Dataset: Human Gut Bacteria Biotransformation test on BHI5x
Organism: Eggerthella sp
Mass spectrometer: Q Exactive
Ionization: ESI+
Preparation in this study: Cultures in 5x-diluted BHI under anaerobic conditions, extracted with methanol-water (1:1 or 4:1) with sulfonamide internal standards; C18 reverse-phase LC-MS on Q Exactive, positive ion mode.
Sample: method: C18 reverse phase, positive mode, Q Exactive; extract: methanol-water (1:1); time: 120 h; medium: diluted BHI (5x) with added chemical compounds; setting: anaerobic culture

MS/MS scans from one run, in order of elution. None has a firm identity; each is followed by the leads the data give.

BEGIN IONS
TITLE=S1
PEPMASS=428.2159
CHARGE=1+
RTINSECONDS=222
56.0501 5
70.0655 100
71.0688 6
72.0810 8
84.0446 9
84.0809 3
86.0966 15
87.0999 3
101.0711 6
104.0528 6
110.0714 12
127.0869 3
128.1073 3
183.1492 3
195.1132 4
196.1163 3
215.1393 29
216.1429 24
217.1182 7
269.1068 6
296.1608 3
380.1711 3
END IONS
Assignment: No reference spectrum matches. No confident formula. Fragments with one fitting formula: 110.0714 C5H8N3+, 86.0966 C5H12N+, 84.0446 C4H6NO+, 72.0810 C4H10N+, 70.0655 C4H8N+. Often a marker: 70.0655 (proline immonium); isomers are possible.

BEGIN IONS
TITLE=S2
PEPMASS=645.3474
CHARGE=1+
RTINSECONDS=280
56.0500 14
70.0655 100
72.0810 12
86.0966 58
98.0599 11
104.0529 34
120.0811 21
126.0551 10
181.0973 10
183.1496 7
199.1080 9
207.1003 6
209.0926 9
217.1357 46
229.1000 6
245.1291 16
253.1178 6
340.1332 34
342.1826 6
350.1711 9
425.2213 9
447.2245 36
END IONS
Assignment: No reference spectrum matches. No confident formula. Fragments with one fitting formula: 120.0811 C8H10N+, 86.0966 C5H12N+, 72.0810 C4H10N+, 70.0655 C4H8N+, 56.0500 C3H6N+. Often a marker: 120.0811 (phenylalanine immonium), 86.0966 (leucine or isoleucine immonium), 70.0655 (proline immonium); isomers are possible.

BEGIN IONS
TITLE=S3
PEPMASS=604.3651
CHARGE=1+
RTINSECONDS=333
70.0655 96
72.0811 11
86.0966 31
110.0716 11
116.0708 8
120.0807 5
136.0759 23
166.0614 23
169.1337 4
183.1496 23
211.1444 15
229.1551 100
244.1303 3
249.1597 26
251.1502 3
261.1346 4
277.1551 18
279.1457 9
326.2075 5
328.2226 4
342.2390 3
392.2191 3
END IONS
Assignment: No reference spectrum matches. No confident formula. Fragments with one fitting formula: 136.0759 C8H10NO+, 110.0716 C5H8N3+, 86.0966 C5H12N+, 72.0811 C4H10N+, 70.0655 C4H8N+. Often a marker: 136.0759 (tyrosine immonium), 86.0966 (leucine or isoleucine immonium), 70.0655 (proline immonium); isomers are possible.

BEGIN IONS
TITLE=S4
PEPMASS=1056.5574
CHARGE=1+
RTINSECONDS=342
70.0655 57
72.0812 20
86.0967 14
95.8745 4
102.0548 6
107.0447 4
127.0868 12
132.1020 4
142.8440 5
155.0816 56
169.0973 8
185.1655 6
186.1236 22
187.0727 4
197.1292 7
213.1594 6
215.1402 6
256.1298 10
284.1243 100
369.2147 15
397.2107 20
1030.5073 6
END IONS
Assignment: Assigned ions: 284.1243 C12H18N3O5+, 186.1236 C8H16N3O2+, 155.0816 C7H11N2O2+, 70.0655 C4H8N+. Best ion formula, uncertain: C46H78N11O17+.
